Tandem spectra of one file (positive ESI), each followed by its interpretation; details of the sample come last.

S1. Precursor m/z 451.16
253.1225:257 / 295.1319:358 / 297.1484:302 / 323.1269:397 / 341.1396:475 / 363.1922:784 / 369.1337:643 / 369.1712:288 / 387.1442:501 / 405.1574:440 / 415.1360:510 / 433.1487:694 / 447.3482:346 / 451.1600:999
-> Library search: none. No confident formula. Eluted at 249 s.

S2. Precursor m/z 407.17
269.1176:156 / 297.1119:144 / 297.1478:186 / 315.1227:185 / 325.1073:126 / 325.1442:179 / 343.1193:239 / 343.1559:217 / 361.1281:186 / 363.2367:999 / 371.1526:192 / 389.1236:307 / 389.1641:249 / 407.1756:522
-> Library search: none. No confident formula. Eluted at 254 s.

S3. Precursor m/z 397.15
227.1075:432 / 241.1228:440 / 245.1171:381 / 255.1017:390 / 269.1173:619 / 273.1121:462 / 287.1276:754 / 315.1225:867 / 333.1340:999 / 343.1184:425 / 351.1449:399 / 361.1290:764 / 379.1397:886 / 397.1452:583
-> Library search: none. No confident formula. Eluted at 253 s.

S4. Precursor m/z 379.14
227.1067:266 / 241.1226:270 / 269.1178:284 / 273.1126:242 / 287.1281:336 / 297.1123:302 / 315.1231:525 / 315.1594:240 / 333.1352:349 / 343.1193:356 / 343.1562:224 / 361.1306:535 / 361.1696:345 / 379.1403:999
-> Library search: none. No confident formula. Eluted at 251 s.

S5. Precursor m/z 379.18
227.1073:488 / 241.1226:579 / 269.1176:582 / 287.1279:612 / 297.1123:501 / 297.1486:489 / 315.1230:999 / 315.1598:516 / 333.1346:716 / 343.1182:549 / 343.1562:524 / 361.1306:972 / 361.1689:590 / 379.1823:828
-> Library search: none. No confident formula. Eluted at 262 s.

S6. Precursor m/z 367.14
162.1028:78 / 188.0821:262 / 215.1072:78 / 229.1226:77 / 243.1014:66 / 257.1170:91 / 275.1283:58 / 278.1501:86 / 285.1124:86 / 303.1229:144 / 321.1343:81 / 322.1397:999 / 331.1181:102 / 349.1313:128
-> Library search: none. No confident formula. By mass alone: 162.1028 C9H12N3+. Eluted at 255 s.

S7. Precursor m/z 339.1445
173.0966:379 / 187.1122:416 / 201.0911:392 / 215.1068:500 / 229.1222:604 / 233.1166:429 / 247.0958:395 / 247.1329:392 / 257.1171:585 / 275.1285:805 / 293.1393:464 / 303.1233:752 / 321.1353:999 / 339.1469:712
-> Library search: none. No confident formula. Eluted at 254 s.

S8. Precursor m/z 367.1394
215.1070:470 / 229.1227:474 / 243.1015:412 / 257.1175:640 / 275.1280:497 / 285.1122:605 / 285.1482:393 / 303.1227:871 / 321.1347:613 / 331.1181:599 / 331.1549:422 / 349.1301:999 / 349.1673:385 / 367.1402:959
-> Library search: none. No confident formula. Eluted at 261 s.

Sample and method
Source given for the study: environmental samples
Mass spectrometer: Q Exactive
Study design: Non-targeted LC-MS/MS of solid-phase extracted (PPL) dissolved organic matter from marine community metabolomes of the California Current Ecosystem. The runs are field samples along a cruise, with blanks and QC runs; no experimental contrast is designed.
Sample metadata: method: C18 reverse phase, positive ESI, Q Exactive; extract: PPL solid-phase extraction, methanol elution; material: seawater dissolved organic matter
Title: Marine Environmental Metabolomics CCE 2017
